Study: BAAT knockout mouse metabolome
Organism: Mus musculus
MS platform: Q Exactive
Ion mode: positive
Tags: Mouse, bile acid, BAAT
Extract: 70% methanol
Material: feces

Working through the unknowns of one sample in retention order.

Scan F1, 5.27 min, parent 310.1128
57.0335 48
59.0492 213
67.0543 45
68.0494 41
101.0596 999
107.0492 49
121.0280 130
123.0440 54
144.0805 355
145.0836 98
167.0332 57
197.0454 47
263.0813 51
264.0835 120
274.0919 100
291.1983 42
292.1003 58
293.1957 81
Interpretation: Likely N-acetylneuraminate, CC(=O)NC1C(O)CC(O)(C(=O)O)OC1C(O)C(O)CO or a close isomer (C11H19NO9, [M+H]+).
Candidates for C11H19NO9 [M+H]+, with the chance of each: N-acetylneuraminate, CC(=O)NC1C(O)CC(O)(C(=O)O)OC1C(O)C(O)CO (0.33); CC(=O)NC(C(O)C(O)CO)C1OC(O)(C(=O)O)CC1O (0.10); CC(=O)NC1C(O)CC2(OC1C(O)C(O)CO)OC2(O)O (0.07); Aceneuramic acid, CC(=O)NC(C(O)CC(=O)C(=O)O)C(O)C(O)C(O)CO (0.05); 9-O-acetylneuraminic acid, CC(=O)OCC(O)C(O)C1OC(O)(C(=O)O)CC(O)C1N (0.03); none of these (0.42)

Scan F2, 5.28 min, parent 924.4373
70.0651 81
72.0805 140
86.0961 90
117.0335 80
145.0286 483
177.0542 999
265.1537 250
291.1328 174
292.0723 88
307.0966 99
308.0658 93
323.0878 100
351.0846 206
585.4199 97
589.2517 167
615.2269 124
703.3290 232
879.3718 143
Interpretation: Low-mass fragments fit 86.0961 C5H12N+, 72.0805 C4H10N+, 70.0651 C4H8N+.

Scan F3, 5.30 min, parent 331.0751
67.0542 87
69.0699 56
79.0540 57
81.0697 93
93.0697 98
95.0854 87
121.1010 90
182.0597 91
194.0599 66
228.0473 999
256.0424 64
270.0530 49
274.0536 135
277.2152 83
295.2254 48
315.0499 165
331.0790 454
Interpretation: Low-mass fragments fit 121.1010 C9H13+, 95.0854 C7H11+, 93.0697 C7H9+, 81.0697 C6H9+, 67.0542 C5H7+.

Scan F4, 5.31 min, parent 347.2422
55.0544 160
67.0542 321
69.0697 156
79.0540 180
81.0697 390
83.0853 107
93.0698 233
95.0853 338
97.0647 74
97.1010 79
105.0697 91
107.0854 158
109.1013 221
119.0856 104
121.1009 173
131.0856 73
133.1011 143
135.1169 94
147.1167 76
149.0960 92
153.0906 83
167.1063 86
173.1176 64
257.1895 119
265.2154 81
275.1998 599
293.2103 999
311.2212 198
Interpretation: Main product ions: 293.2103 C18H29O3+, 275.1998 C18H27O2+, 81.0697 C6H9+. Likely formula C18H34O6 ([M+H]+, ion C18H35O6+). Likely class: Fatty Acyls.
Candidates for C18H34O6 [M+H]+, with the chance of each: Phloionic acid, O=C(O)CCCCCCCC(O)C(O)CCCCCCCC(=O)O (0.30); none of these (0.70)

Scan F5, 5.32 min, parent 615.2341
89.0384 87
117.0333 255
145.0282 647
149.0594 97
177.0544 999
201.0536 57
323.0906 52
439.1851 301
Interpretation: Likely formula C34H34N2O9 ([M+H]+, ion C34H35N2O9+).

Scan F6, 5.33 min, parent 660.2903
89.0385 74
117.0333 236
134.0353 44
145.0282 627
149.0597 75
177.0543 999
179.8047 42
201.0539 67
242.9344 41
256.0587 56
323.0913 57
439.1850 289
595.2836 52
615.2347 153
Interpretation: Peaks explained: 177.0543 C10H9O3+, 145.0282 C9H5O2+. Ion formula probably C36H42N3O9+.
Candidates for C36H38N2O9 [M+NH4]+, with the chance of each: Cannabisin E, COc1cc(C(O)C(Oc2ccc(C=CC(=O)NCCc3ccc(O)cc3)cc2OC)C(=O)NCCc2ccc(O)cc2)ccc1O (0.22); none of these (0.78)

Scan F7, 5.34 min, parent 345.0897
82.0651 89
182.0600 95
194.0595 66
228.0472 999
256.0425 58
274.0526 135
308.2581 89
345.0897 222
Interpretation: Likely formula C17H16N2O4S ([M+H]+, ion C17H17N2O4S+).

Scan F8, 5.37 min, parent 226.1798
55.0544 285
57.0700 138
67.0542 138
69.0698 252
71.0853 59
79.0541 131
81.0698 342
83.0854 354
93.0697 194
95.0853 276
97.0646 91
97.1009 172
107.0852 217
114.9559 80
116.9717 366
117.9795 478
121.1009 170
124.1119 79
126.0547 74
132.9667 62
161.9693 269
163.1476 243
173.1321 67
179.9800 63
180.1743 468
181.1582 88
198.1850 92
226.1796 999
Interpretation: Fragment formulas: 180.1743 C12H22N+, 95.0853 C7H11+, 83.0854 C6H11+, 81.0698 C6H9+, 69.0698 C5H9+, 55.0544 C4H7+. Ion formula probably C13H24NO2+.
Candidates for C13H25NO3 [M+H-H2O]+, with the chance of each: 13-amino-13-oxotridecanoic acid, NC(=O)CCCCCCCCCCCC(=O)O (in silico) (0.11); none of these (0.89)

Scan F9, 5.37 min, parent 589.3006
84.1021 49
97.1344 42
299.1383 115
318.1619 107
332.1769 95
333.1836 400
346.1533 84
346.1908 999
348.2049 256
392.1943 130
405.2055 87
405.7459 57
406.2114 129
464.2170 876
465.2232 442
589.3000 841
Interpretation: Likely formula C33H40N4O6 ([M+H]+, ion C33H41N4O6+). Likely class: Tetrapyrroles and derivatives.
Candidates for C33H40N4O6 [M+H]+, with the chance of each: CC=C1C(=CC2=NC(=Cc3[nH]c(CC4NC(=O)C(CC)=C4C)c(C)c3CCC(=O)O)C(CCC(=O)O)=C2C)NC(=O)C1C (in silico) (0.10); none of these (0.90)

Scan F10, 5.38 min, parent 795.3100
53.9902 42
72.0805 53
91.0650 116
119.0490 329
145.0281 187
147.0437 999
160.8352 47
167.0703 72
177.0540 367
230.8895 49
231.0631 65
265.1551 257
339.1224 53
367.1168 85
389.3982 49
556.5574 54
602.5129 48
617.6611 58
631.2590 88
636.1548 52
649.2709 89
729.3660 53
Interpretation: Ion formula probably C44H47N2O12+.

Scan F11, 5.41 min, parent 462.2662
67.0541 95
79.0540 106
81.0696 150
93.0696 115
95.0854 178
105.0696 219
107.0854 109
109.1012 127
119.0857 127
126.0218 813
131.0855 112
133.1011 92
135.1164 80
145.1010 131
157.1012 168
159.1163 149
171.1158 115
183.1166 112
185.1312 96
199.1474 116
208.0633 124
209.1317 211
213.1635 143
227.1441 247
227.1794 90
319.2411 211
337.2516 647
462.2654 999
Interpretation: Ion formula probably C26H40NO4S+.

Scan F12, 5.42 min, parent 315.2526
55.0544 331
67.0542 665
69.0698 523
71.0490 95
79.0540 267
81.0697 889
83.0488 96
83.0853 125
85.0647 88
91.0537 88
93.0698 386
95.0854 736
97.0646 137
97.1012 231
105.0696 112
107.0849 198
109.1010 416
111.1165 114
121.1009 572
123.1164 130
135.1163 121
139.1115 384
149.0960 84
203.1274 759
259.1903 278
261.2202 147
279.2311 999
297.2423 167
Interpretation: Main product ions: 279.2311 C18H31O2+, 81.0697 C6H9+. A weak lead: FA 18:1;O2, C18H34O4, [M+H]+.

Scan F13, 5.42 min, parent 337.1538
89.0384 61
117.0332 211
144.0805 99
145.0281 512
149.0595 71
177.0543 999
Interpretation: Peaks explained: 177.0543 C10H9O3+, 149.0595 C9H9O2+, 145.0281 C9H5O2+, 144.0805 C10H10N+, 117.0332 C8H5O+, 89.0384 C7H5+. [M+H]+ of C20H20N2O3, probably COc1cc(C=CC(=O)NCCc2c[nH]c3ccccc23)ccc1O.
Candidates for C20H20N2O3 [M+H]+, with the chance of each: COc1cc(C=CC(=O)NCCc2c[nH]c3ccccc23)ccc1O (0.76); none of these (0.24)

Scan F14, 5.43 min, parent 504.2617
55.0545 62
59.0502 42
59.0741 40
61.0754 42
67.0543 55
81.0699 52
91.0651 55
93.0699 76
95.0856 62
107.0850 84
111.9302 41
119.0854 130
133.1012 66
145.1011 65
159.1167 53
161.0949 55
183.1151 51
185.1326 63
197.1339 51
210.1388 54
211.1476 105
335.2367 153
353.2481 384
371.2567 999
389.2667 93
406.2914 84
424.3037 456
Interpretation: Main product ions: 424.3037 C24H42NO5+, 211.1476 C16H19+, 119.0854 C9H11+, 107.0850 C8H11+. Ion formula C24H42NO8S+; adduct and structure open.

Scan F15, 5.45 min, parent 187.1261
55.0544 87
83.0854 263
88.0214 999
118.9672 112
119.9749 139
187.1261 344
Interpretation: Peaks explained: 88.0214 C3H6NS+, 83.0854 C6H11+, 55.0544 C4H7+. [M+H]+ of C9H18N2S, probably 3-cyclohexyl-1,1-dimethylthiourea, CN(C)C(=S)NC1CCCCC1. Likely class: Thioureas.
Candidates for C9H18N2S [M+H]+, with the chance of each: 3-cyclohexyl-1,1-dimethylthiourea, CN(C)C(=S)NC1CCCCC1 (0.74); none of these (0.26)

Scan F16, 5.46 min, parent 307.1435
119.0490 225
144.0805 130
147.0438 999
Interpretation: [M+H]+ of C19H18N2O2; best candidate, uncertain: O=C(C=Cc1ccc(O)cc1)NCCc1c[nH]c2ccccc12. Likely class: Indoles and derivatives.
Candidates for C19H18N2O2 [M+H]+, with the chance of each: O=C(C=Cc1ccc(O)cc1)NCCc1c[nH]c2ccccc12 (0.55); O=C(C=Cc1ccc(O)cc1)NCCc1cc2ccccc2[nH]1 (0.03); none of these (0.42)

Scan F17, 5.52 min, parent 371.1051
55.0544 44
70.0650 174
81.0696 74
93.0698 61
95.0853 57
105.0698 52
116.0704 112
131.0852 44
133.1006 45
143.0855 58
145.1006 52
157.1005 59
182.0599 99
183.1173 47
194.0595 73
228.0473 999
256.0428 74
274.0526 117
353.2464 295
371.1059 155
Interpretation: Ion formula probably C19H19N2O4S+. Likely class: Carboxylic acids and derivatives.

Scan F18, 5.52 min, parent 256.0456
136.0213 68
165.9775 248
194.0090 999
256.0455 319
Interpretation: [M+H]+ of C11H13NO2S2, probably 2-[2-(1,3-benzothiazol-2-ylsulfanyl)ethoxy]ethanol, OCCOCCSc1nc2ccccc2s1. Likely class: Benzothiazoles.
Candidates for C11H13NO2S2 [M+H]+, with the chance of each: 2-[2-(1,3-benzothiazol-2-ylsulfanyl)ethoxy]ethanol, OCCOCCSc1nc2ccccc2s1 (0.79); none of these (0.21)

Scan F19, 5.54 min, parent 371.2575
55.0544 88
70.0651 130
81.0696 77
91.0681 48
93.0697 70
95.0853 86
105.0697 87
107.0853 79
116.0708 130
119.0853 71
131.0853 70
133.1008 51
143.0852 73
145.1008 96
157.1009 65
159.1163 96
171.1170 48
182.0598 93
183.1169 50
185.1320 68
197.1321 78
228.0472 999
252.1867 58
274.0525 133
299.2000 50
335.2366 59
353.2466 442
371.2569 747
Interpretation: Neutral losses: H2O to 353.2466. Low-mass fragments fit 159.1163 C12H15+, 145.1008 C11H13+, 116.0708 C5H10NO2+, 70.0651 C4H8N+, 55.0544 C4H7+.
